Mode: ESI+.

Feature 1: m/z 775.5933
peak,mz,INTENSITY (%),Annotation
1,86.096,3,
2,97.101,2,
3,184.073,100,C5H15NO4P+
4,185.076,12,
5,186.077,4,
6,583.636,2,
7,600.004,2,
8,632.568,5,
9,633.573,8,
10,634.574,15,
11,705.210,2,
12,732.131,2,
Annotation?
Best ion formula, uncertain: C42H84N2O8P+. Another ion of the same compound would help confirm this. The spectrum may be mixed. Eluted at 978 s. Energy setting: 30.

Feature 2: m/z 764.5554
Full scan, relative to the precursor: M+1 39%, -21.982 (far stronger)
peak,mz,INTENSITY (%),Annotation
1,102.128,100,C6H16N+
2,112.976,9,
3,120.966,22,
4,164.009,26,C2H8NNaO4P+
5,191.907,8,
6,321.312,13,C20H42NaO+
7,322.248,8,
8,721.517,41,
9,764.559,11,C42H80NNaO7P+ precursor
Best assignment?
Best ion formula, uncertain: C42H80NNaO7P+. Eluted at 978 s. Energy setting: 30.

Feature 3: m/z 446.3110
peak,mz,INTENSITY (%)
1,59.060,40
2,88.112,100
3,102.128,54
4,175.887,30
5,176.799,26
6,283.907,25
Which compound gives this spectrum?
Low-mass fragments fit 102.128 C6H16N+, 88.112 C5H14N+, 59.060 C2H7N2+. The spectrum may be mixed. Eluted at 978 s. Energy setting: 30.

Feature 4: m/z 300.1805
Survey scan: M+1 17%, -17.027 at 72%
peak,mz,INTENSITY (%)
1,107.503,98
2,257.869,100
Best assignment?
Best ion formula, uncertain: C15H26NO5+. This scan alone may not settle the call. Much of the strong signal is not assigned to this ion. Eluted at 978 s. Energy setting: 30.

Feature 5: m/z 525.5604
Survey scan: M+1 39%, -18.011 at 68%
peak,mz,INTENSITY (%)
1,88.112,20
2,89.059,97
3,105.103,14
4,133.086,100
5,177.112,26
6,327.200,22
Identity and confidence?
Low-mass fragments fit 133.086 C6H13O3+, 89.059 C4H9O2+, 88.112 C5H14N+. Commonly read as 133.086 (polyethylene glycol unit), 89.059 (polyethylene glycol unit), though other structures fit. Eluted at 978 s. Energy setting: 30.

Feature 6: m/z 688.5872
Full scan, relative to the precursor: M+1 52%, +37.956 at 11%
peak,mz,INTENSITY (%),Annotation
1,89.060,58,
2,113.060,86,C6H9O2+
3,133.086,100,
4,173.082,37,C11H11NO+•
5,453.135,32,
Best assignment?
Composition C43H78NO5+; not identified further. This scan alone may not settle the call. Eluted at 979 s. Energy setting: 30.

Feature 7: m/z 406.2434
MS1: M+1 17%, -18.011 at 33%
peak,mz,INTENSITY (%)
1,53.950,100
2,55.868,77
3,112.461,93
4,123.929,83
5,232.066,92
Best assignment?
Best ion formula, uncertain: C19H36NO8+. This scan alone may not settle the call. Much of the strong signal is not assigned to this ion. Eluted at 979 s. Energy setting: 30.

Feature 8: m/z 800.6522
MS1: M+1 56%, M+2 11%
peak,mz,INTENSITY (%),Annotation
1,86.096,4,
2,124.999,1,
3,184.073,100,C5H15NO4P+
4,185.076,1,
5,800.644,1,C46H91NO7P+ precursor
What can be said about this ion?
C46H91NO7P+; most likely C46H90NO7P as [M+H]+. No structure assigned. Likely class: Glycerophospholipids. Eluted at 979 s. Energy setting: 30.

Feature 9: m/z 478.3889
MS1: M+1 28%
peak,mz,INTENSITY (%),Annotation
1,58.785,5,
2,59.060,6,
3,61.453,7,
4,64.655,7,
5,71.587,6,
6,88.112,100,C5H14N+
7,133.392,7,
8,209.327,6,
Best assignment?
Composition C29H52NO4+; not identified further. Eluted at 979 s. Energy setting: 30.

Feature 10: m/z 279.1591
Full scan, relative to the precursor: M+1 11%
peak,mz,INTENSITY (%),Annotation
1,70.260,11,
2,76.795,11,
3,90.830,10,
4,93.702,10,
5,101.337,10,
6,104.592,11,
7,142.062,10,
8,149.023,100,C8H5O3+
Identity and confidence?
C16H23O4+; most likely C16H22O4 as [M+H]+. No structure assigned. Likely class: Benzene and substituted derivatives. This scan alone may not settle the call. Eluted at 979 s. Energy setting: 30.
Possible structures for C16H22O4 [M+H]+ (probability): 0.29 Dibutyl phthalate, CCCCOC(=O)c1ccccc1C(=O)OCCCC; 0.14 Diisobutyl phthalate, CC(C)COC(=O)c1ccccc1C(=O)OCC(C)C; 0.03 Octyl hydrogen phthalate, CCCCCCCCOC(=O)c1ccccc1C(=O)O; 0.54 something else

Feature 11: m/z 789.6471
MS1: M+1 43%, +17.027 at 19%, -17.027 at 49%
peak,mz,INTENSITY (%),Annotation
1,86.096,2,
2,184.073,100,C5H15NO4P+
3,185.078,1,
Which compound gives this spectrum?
Best ion formula, uncertain: C44H90N2O7P+. Eluted at 979 s. Energy setting: 30.

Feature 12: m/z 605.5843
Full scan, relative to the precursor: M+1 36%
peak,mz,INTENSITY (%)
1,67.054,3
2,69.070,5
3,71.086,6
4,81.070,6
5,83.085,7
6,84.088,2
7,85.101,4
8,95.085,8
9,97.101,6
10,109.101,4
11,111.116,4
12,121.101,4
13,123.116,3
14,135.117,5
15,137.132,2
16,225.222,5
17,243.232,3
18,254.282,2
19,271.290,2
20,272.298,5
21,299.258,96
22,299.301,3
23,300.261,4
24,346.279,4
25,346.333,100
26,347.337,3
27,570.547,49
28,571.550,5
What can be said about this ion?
Mass differences fit H2O + NH3 to 570.547. Low-mass fragments fit 135.117 C10H15+, 97.101 C7H13+, 95.085 C7H11+, 83.085 C6H11+, 81.070 C6H9+, 71.086 C5H11+, 69.070 C5H9+. Eluted at 979 s. Energy setting: 30.

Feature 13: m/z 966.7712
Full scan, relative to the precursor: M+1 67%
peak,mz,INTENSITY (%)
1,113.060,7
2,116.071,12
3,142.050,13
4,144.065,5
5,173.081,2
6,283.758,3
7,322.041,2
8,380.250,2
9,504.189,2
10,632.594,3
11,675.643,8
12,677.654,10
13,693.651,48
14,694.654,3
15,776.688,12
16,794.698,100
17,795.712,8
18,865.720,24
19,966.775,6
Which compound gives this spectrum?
Low-mass fragments fit 144.065 C6H10NO3+, 142.050 C6H8NO3+, 116.071 C5H10NO2+, 113.060 C6H9O2+. Eluted at 979 s. Energy setting: 30.

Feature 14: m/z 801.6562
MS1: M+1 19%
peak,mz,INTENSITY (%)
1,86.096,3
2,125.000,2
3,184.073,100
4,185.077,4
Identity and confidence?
Likely the lipid PC O-38:2 (C46H90NO7P, [M+H]+). What was isolated is the M+1 isotope of that ion. Eluted at 980 s. Energy setting: 30.

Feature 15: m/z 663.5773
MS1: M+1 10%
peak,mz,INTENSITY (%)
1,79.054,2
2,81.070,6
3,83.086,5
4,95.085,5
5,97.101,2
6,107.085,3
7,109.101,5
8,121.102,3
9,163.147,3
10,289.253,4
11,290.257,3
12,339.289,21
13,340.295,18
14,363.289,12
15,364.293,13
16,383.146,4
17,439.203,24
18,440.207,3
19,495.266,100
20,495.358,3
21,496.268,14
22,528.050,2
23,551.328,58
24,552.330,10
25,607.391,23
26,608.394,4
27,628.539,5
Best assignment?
Composition C41H76NO5+; not identified further. What was isolated is the M+1 isotope of that ion. Eluted at 980 s. Energy setting: 30.

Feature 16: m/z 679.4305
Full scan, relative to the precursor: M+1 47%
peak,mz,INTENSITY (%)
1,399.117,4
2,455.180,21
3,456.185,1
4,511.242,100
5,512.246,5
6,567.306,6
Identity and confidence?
Ranked ion formulas (unconfirmed): C40H59N2O7+ (85% of fragment height). Eluted at 980 s. Energy setting: 30.

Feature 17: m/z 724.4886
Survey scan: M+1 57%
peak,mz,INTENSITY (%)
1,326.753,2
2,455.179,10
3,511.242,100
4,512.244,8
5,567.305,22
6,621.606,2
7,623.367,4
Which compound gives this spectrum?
Ranked ion formulas (unconfirmed): C38H72NNaO8P+ (78% of fragment height). Eluted at 980 s. Energy setting: 30.

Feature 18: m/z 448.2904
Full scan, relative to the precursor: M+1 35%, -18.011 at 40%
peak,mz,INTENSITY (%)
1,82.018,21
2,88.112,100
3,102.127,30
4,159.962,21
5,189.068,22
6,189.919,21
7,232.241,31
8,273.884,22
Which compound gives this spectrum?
Low-mass fragments fit 102.127 C6H16N+, 88.112 C5H14N+. Eluted at 981 s. Energy setting: 30.

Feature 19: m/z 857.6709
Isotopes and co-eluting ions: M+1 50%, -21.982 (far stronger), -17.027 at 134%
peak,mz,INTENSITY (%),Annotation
1,184.073,4,
2,293.246,4,
3,674.606,100,
4,675.616,6,
5,675.951,3,
6,798.597,65,C43H86NNaO8P+ loss of C3H9N
7,799.603,4,
8,857.667,23,C46H95N2NaO8P+ precursor
What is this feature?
C46H95N2NaO8P+; most likely C46H95N2O8P as [M+Na]+. No structure assigned. Eluted at 981 s. Energy setting: 30.

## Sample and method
Species: Caenorhabditis elegans
MS platform: Thermo Orbitrap ID-X Tribrid
Run details: material: whole worms (day 1 adults); genotype: wild type; time: day 1 adult; medium: NGM plates with OP50, 51 mM NaCl; method: positive mode lipidomics, C18; chromatography: Reversed phase; Thermo Accucore Vanquish C18+ UHPLC (100 x 2.1mm, 1.5um)
Project: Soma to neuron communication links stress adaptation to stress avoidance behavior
